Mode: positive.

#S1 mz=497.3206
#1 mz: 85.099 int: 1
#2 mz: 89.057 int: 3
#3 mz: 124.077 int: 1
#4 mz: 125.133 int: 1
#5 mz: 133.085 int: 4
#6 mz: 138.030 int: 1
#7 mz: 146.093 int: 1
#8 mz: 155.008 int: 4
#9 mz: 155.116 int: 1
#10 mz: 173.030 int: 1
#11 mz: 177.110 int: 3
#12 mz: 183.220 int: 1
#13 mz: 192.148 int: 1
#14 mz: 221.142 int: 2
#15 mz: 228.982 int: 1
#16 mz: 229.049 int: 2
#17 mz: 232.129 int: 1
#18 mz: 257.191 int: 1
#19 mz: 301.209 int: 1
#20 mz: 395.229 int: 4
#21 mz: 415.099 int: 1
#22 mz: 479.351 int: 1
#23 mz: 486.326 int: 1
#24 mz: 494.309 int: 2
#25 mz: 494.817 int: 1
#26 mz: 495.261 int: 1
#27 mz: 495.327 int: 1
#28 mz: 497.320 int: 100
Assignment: Low-mass fragments fit 125.133 C9H17+. No confident formula. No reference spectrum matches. Retention 4.9 min.

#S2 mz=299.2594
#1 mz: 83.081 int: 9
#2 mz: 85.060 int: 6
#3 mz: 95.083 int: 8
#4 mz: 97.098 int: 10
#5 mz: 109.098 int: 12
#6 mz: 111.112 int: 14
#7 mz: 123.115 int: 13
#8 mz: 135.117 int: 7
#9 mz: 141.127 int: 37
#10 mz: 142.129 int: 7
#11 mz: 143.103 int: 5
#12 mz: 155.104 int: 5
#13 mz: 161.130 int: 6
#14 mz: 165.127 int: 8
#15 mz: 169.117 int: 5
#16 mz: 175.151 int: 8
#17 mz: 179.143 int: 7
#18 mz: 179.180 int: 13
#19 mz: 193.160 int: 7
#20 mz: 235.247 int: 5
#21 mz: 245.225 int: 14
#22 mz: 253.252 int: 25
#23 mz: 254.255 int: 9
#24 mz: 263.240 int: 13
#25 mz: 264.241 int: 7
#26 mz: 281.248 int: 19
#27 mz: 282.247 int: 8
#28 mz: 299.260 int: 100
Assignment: Composition C18H35O3+; not identified further. A better scan would help confirm this. Retention 4.9 min.

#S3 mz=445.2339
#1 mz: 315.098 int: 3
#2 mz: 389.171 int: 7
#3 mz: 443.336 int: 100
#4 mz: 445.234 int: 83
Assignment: Ion formula probably C20H39NaO7P+. Retention 4.9 min.

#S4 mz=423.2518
#1 mz: 89.056 int: 3
#2 mz: 133.085 int: 3
#3 mz: 134.982 int: 5 ion: C3H4O4P+
#4 mz: 152.993 int: 5 ion: C3H6O5P+
#5 mz: 162.979 int: 15 ion: C4H4O5P+
#6 mz: 180.989 int: 100 ion: C4H6O6P+
#7 mz: 181.992 int: 4
#8 mz: 198.999 int: 13 ion: C4H8O7P+
#9 mz: 237.053 int: 33 ion: C8H14O6P+ loss of C12H26O
#10 mz: 239.151 int: 3
#11 mz: 255.063 int: 6 ion: C8H16O7P+ loss of C12H24
#12 mz: 293.116 int: 19 ion: C12H22O6P+ loss of C8H18O
#13 mz: 294.118 int: 3
#14 mz: 311.126 int: 18 ion: C12H24O7P+ loss of C8H16
#15 mz: 312.129 int: 2
#16 mz: 349.177 int: 7 ion: C16H30O6P+ loss of C4H10O
#17 mz: 367.188 int: 20 ion: C16H32O7P+ loss of C4H8
#18 mz: 368.194 int: 2
#19 mz: 421.354 int: 3
#20 mz: 423.251 int: 23 ion: C20H40O7P+ (precursor)
Assignment: Likely dibutyl 2-dibutoxyphosphorylbutanedioate, CCCCOC(=O)CC(C(=O)OCCCC)P(=O)(OCCCC)OCCCC (C20H39O7P, [M+H]+). (p = 0.76). Retention 4.9 min.
Possible structures for C20H39O7P [M+H]+ (probability): dibutyl 2-dibutoxyphosphorylbutanedioate, CCCCOC(=O)CC(C(=O)OCCCC)P(=O)(OCCCC)OCCCC: 0.76; not listed: 0.24

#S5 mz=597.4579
#1 mz: 89.056 int: 40
#2 mz: 90.060 int: 11
#3 mz: 99.114 int: 9
#4 mz: 111.115 int: 7 ion: C8H15+
#5 mz: 117.089 int: 9 ion: C6H13O2+
#6 mz: 127.143 int: 5
#7 mz: 133.085 int: 100 ion: C6H13O3+
#8 mz: 133.146 int: 4
#9 mz: 134.089 int: 7
#10 mz: 135.079 int: 5 ion: C9H11O+
#11 mz: 176.100 int: 5
#12 mz: 177.112 int: 49 ion: C8H17O4+
#13 mz: 183.209 int: 20 ion: C13H27+
#14 mz: 221.139 int: 15 ion: C10H21O5+
#15 mz: 227.238 int: 11 ion: C15H31O+
#16 mz: 265.167 int: 9
#17 mz: 271.266 int: 8
#18 mz: 272.267 int: 7
#19 mz: 309.192 int: 5 ion: C14H29O7+
#20 mz: 315.293 int: 21
#21 mz: 327.199 int: 6 ion: C14H31O8+
#22 mz: 353.214 int: 5 ion: C16H33O8+
#23 mz: 377.103 int: 5
#24 mz: 415.255 int: 36 ion: C18H39O10+ loss of C13H26
#25 mz: 553.436 int: 5
#26 mz: 594.384 int: 6
#27 mz: 595.250 int: 6
#28 mz: 597.460 int: 93 ion: C31H65O10+ (precursor)
Assignment: Likely formula C31H64O10 ([M+H]+, ion C31H65O10+). Likely class: Organooxygen compounds. (p = 0.81). Retention 5.0 min.
Possible structures for C31H64O10 [M+H]+ (probability): CCCCCCCCCCCCCOCCOCCOCCOCCOCCOCCOCCOCCOCCO: 0.35; CCCCCCCCCCC(C)COCCOCCOCCOCCOCCOCCOCCOCCOCCO: 0.04; CC(C)CCCCCCCCCCOCCOCCOCCOCCOCCOCCOCCOCCOCCO: 0.04; CCCCCCCC(CCCCC)OCCOCCOCCOCCOCCOCCOCCOCCOCCO: 0.03; not listed: 0.54

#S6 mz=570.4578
#1 mz: 85.098 int: 3
#2 mz: 89.056 int: 13
#3 mz: 111.114 int: 2
#4 mz: 127.145 int: 4
#5 mz: 133.085 int: 21 ion: C6H13O3+
#6 mz: 134.091 int: 2
#7 mz: 177.111 int: 21 ion: C8H17O4+
#8 mz: 183.213 int: 13
#9 mz: 221.144 int: 6
#10 mz: 265.165 int: 4 ion: C12H25O6+
#11 mz: 271.265 int: 8
#12 mz: 292.142 int: 2
#13 mz: 309.189 int: 2
#14 mz: 315.289 int: 13
#15 mz: 316.294 int: 3
#16 mz: 327.203 int: 2
#17 mz: 337.107 int: 3
#18 mz: 353.218 int: 2
#19 mz: 371.228 int: 22 ion: C16H35O9+ loss of C13H29N
#20 mz: 372.236 int: 3
#21 mz: 403.352 int: 2
#22 mz: 445.253 int: 2
#23 mz: 509.403 int: 7 ion: C27H57O8+ loss of C2H7NO
#24 mz: 510.409 int: 2
#25 mz: 553.431 int: 78 ion: C29H61O9+ loss of NH3
#26 mz: 554.441 int: 18
#27 mz: 555.431 int: 4
#28 mz: 570.458 int: 100 ion: C29H64NO9+ (precursor)
Assignment: Likely formula C29H60O9 ([M+NH4]+, ion C29H64NO9+). Likely class: Organooxygen compounds. A better scan would help confirm this. (p = 0.92). Retention 5.0 min.
Possible structures for C29H60O9 [M+NH4]+ (probability): CCCCCCCCCCCCCOCCOCCOCCOCCOCCOCCOCCOCCO: 0.25; CC(C)CCCCCCCCCCOCCOCCOCCOCCOCCOCCOCCOCCO: 0.09; not listed: 0.66

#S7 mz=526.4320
#1 mz: 85.098 int: 5
#2 mz: 89.055 int: 20
#3 mz: 99.109 int: 2
#4 mz: 117.087 int: 2
#5 mz: 127.147 int: 3
#6 mz: 128.160 int: 4
#7 mz: 133.085 int: 54
#8 mz: 134.089 int: 9
#9 mz: 177.111 int: 32
#10 mz: 183.210 int: 7 ion: C13H27+
#11 mz: 221.142 int: 6
#12 mz: 237.128 int: 3
#13 mz: 239.139 int: 2
#14 mz: 265.174 int: 2
#15 mz: 271.265 int: 12 ion: C17H35O2+
#16 mz: 272.272 int: 3
#17 mz: 283.173 int: 4
#18 mz: 315.297 int: 6
#19 mz: 316.293 int: 3
#20 mz: 327.199 int: 20 ion: C14H31O8+ loss of C13H29N
#21 mz: 328.209 int: 3
#22 mz: 341.301 int: 2
#23 mz: 465.384 int: 4
#24 mz: 509.405 int: 100 ion: C27H57O8+ loss of NH3
#25 mz: 510.409 int: 26
#26 mz: 511.409 int: 8
#27 mz: 524.428 int: 2
#28 mz: 526.432 int: 93
Assignment: Likely formula C27H56O8 ([M+NH4]+, ion C27H60NO8+). Likely class: Organooxygen compounds. (p = 0.89). Retention 5.0 min.
Possible structures for C27H56O8 [M+NH4]+ (probability): CCCCCCCCCCCCCOCCOCCOCCOCCOCCOCCOCCO: 0.23; CC(C)CCCCCCCCCCOCCOCCOCCOCCOCCOCCOCCO: 0.16; not listed: 0.61

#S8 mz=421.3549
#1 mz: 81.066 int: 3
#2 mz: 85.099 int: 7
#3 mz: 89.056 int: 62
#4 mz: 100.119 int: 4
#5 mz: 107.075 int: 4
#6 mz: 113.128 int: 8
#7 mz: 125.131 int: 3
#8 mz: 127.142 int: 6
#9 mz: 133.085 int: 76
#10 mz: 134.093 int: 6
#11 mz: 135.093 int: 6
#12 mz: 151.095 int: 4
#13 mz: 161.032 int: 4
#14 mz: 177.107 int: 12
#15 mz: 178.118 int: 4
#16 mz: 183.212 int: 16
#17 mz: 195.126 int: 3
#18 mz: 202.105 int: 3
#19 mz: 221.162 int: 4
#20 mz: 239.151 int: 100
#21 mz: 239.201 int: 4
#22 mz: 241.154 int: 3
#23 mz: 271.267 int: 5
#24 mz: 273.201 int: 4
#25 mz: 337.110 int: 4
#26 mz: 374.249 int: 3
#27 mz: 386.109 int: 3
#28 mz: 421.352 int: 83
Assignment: Ion formula probably C23H49O6+. A better scan would help confirm this. Retention 5.1 min.

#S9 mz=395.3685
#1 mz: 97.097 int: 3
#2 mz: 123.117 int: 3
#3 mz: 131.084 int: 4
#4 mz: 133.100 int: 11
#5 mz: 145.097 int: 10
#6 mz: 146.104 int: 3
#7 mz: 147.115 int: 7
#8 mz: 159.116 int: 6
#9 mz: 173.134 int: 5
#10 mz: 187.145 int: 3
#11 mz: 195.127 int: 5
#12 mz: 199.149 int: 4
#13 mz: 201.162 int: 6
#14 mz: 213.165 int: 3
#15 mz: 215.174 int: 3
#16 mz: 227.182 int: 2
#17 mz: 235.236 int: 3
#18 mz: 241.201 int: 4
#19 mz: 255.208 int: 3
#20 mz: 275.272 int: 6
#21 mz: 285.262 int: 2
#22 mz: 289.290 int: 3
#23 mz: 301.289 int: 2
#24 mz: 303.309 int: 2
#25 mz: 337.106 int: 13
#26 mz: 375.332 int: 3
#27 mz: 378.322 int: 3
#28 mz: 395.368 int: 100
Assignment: Ion formula probably C29H47+. Retention 5.1 min.

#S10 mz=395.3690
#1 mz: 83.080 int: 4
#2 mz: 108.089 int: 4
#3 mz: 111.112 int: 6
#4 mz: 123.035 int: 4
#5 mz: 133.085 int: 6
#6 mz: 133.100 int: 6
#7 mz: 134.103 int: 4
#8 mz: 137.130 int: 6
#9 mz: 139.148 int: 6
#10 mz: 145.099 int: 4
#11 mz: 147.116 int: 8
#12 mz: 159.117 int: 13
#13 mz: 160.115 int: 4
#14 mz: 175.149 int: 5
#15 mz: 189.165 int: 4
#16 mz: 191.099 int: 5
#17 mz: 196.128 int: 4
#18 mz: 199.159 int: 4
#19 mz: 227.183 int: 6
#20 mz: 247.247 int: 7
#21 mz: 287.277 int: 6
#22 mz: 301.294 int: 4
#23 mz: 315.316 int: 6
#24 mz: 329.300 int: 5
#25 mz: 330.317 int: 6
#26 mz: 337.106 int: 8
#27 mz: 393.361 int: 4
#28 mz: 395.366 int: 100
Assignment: Ion formula probably C29H47+. A better scan would help confirm this. Retention 5.2 min.

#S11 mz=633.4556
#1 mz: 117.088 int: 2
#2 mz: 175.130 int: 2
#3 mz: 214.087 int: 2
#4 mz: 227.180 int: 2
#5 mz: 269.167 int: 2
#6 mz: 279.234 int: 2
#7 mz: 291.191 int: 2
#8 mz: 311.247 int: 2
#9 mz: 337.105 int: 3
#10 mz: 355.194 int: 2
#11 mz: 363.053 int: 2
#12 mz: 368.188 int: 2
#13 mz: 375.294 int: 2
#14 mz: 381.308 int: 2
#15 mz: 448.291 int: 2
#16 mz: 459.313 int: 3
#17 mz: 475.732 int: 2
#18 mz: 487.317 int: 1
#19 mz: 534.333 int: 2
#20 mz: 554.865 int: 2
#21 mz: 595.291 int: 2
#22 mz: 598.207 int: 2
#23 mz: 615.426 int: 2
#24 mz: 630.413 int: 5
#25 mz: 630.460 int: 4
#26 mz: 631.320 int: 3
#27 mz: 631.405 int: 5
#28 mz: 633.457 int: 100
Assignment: Ion formula probably C32H66NaO10+. This ion alone may not settle the call. Retention 5.2 min.

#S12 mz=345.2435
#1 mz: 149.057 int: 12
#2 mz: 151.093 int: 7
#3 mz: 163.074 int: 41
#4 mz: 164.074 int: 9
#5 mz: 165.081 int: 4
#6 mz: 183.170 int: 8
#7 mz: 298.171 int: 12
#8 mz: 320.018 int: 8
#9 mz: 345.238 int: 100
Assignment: Ion formula probably C20H34NaO3+. This ion alone may not settle the call. (p = 0.72). Retention 5.2 min.

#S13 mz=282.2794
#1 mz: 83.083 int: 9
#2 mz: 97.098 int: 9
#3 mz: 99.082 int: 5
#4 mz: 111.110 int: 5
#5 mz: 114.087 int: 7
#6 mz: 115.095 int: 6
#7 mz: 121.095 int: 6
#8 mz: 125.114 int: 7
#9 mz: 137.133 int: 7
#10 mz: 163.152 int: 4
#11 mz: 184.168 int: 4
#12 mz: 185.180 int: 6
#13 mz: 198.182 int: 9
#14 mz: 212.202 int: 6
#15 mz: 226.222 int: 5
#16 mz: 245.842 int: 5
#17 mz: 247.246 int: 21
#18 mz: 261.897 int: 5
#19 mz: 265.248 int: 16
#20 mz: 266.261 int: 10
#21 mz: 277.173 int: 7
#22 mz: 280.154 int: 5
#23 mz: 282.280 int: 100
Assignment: Ion formula probably C18H36NO+. Retention 5.2 min.

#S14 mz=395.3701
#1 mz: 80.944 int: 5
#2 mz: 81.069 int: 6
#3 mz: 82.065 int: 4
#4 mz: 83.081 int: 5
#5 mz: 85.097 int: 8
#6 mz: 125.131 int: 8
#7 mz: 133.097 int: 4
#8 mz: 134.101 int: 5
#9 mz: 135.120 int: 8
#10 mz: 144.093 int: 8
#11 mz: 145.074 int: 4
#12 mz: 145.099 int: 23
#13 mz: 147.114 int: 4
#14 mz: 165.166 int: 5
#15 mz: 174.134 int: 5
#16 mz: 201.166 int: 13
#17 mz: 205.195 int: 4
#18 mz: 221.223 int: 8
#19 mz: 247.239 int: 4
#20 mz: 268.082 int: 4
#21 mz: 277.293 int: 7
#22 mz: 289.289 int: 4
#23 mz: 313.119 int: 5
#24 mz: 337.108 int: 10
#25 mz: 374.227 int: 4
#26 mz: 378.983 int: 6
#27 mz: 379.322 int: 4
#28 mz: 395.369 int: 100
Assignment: Ion formula probably C29H47+. A better scan would help confirm this. Retention 5.2 min.

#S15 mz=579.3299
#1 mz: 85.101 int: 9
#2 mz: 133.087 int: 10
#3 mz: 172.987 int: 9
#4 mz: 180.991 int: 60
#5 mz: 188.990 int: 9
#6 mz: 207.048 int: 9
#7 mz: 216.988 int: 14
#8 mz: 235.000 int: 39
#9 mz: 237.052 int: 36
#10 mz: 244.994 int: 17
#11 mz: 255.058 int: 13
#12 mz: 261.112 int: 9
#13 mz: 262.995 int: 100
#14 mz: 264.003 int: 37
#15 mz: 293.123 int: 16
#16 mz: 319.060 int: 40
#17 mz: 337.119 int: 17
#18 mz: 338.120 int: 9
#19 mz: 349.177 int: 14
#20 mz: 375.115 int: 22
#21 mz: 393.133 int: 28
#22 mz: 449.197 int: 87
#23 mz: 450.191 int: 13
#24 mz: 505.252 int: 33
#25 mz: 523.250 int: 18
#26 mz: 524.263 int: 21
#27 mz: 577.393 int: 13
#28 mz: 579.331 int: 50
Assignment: Composition C28H52O10P+; not identified further. This ion alone may not settle the call. Retention 5.3 min.

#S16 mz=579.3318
#1 mz: 180.988 int: 43 ion: C4H6O6P+
#2 mz: 181.993 int: 10
#3 mz: 191.001 int: 9
#4 mz: 198.993 int: 19
#5 mz: 216.989 int: 13 ion: C7H6O6P+
#6 mz: 219.004 int: 11 ion: C7H8O6P+
#7 mz: 234.999 int: 32
#8 mz: 237.054 int: 28 ion: C15H9O3+
#9 mz: 238.058 int: 17
#10 mz: 244.993 int: 18
#11 mz: 262.994 int: 68
#12 mz: 264.002 int: 42
#13 mz: 275.039 int: 10
#14 mz: 293.113 int: 15
#15 mz: 319.058 int: 39
#16 mz: 337.063 int: 14
#17 mz: 348.902 int: 11
#18 mz: 375.121 int: 24
#19 mz: 376.151 int: 10
#20 mz: 393.128 int: 15 ion: C16H26O9P+ loss of C12H26O
#21 mz: 449.194 int: 100 ion: C20H34O9P+ loss of C8H18O
#22 mz: 505.257 int: 39 ion: C24H42O9P+ loss of C4H10O
#23 mz: 523.263 int: 27 ion: C24H44O10P+ loss of C4H8
#24 mz: 523.328 int: 13
#25 mz: 524.270 int: 20
#26 mz: 576.331 int: 11
#27 mz: 577.365 int: 20
#28 mz: 579.330 int: 73 ion: C28H52O10P+ (precursor)
Assignment: Ion formula probably C28H52O10P+. This ion alone may not settle the call. (p = 0.69). Retention 5.3 min.

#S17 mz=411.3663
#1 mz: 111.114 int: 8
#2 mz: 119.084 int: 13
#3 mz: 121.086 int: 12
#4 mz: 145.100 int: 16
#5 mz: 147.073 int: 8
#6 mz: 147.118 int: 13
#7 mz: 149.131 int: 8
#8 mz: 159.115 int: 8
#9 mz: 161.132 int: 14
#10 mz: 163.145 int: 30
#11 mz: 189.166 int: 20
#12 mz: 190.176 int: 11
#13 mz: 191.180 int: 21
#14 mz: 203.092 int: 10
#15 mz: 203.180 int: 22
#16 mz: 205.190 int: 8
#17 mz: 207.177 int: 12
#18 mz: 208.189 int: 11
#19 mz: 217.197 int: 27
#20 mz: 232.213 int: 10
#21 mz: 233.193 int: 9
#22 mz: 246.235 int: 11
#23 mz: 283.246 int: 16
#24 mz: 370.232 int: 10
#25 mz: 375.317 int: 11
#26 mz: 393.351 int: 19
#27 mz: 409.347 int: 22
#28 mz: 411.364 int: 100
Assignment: Ion formula probably C29H47O+. A better scan would help confirm this. Retention 5.3 min.

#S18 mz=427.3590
#1 mz: 95.083 int: 5
#2 mz: 97.101 int: 7 ion: C7H13+
#3 mz: 109.092 int: 4
#4 mz: 135.115 int: 6 ion: C10H15+
#5 mz: 149.092 int: 8
#6 mz: 163.108 int: 6
#7 mz: 165.090 int: 89 ion: C10H13O2+
#8 mz: 166.090 int: 7
#9 mz: 175.110 int: 4 ion: C12H15O+
#10 mz: 177.088 int: 6
#11 mz: 189.090 int: 5 ion: C12H13O2+
#12 mz: 201.167 int: 5
#13 mz: 203.110 int: 10
#14 mz: 205.119 int: 13 ion: C13H17O2+
#15 mz: 207.176 int: 5
#16 mz: 213.077 int: 5
#17 mz: 219.140 int: 6
#18 mz: 227.177 int: 12 ion: C17H23+
#19 mz: 231.141 int: 11
#20 mz: 243.152 int: 5
#21 mz: 289.217 int: 6 ion: C19H29O2+ loss of C10H18
#22 mz: 314.293 int: 5
#23 mz: 315.921 int: 6
#24 mz: 398.280 int: 8
#25 mz: 409.344 int: 15 ion: C29H45O+ loss of H2O
#26 mz: 410.350 int: 9
#27 mz: 425.317 int: 10
#28 mz: 427.357 int: 100 ion: C29H47O2+ (precursor)
Assignment: Likely formula C29H46O2 ([M+H]+, ion C29H47O2+). (p = 0.74). Retention 5.4 min.
Possible structures for C29H46O2 [M+H]+ (probability): CC(C)=CCCC(C)=CCCC(C)CCCC1(C)CCc2c(C)c(O)c(C)c(C)c2O1: 0.30; Cc1c(C)c2c(c(C)c1O)CCC(C)(CCCC(C)CC=CC(C)C=CCC(C)C)O2: 0.10; C=CC(C(C)CCC=C(C)CCCC(C)C)C1(C)CCc2c(C)c(O)c(C)c(C)c2O1: 0.08; not listed: 0.52

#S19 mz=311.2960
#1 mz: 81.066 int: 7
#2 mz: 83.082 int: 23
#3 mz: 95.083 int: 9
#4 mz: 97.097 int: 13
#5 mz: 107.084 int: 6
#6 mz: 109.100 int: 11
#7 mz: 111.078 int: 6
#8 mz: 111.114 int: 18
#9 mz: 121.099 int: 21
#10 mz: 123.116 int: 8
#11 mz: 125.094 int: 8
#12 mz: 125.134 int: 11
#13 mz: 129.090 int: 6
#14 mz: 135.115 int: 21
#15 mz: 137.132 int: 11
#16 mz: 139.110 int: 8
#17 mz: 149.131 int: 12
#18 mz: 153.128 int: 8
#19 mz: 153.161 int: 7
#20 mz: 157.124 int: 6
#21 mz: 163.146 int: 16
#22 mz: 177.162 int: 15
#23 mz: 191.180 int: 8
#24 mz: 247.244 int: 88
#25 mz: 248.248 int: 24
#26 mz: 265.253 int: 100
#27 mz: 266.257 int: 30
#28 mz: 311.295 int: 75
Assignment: Likely formula C20H38O2 ([M+H]+, ion C20H39O2+). Retention 5.5 min.

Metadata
Organism or sample type: Homo sapiens
Mass spectrometer: maXis
Clinical group: healthy
Material: feces
Study: DrugMetabolism
Tags: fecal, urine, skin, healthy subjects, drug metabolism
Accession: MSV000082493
